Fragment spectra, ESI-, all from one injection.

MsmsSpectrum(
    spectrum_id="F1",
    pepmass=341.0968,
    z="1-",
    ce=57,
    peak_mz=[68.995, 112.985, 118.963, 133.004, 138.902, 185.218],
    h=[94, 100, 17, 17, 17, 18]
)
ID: Tentatively Pyroglutamylvaline, CC(C)C(NC(=O)C1CCC(=O)N1)C(=O)O or a related isomer (C10H16N2O4, [M+CF3COO]-). Another ion of the same compound would help confirm this. tR 1.9 min.
Fragment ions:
- 68.995 = CF3-
- 112.985 = C2F3O2-

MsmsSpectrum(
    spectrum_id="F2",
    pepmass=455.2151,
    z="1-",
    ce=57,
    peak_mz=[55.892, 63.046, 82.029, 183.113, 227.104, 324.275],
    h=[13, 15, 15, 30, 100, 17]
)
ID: Ion formula probably C20H31N4O8-. tR 1.9 min.
Fragment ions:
- 63.046 = C2H7O2-
- 82.029 = C4H4NO-
- 183.113 = C9H15N2O2-

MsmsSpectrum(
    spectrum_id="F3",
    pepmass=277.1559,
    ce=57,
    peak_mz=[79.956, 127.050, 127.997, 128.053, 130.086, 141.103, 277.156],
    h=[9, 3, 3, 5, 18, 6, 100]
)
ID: Tentatively H-Phe-Leu-OH, CC(C)CC(NC(=O)C(N)Cc1ccccc1)C(=O)O or a related isomer (C15H22N2O3, [M-H]-). tR 1.9 min.
Fragment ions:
- 127.050 = C5H7N2O2-
- 130.086 = C6H12NO2-
- 141.103 = C7H13N2O-
- 277.156 = C15H21N2O3- (precursor)
Chance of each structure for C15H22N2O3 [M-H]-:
- H-Phe-Leu-OH, CC(C)CC(NC(=O)C(N)Cc1ccccc1)C(=O)O, p=0.29
- Phenylalanylisoleucine, CCC(C)C(NC(=O)C(N)Cc1ccccc1)C(=O)O, p=0.20
- none of these, p=0.51

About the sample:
MS platform: Thermo Q Exactive HF hybrid Orbitrap
Run type: pooled QC
Sample: sample source: bacterial growth media; material: Media; chromatography: HILIC; ACQUITY UPLC BEH Amide (150 x 2.1mm,1.7um); factor: Pool
Study: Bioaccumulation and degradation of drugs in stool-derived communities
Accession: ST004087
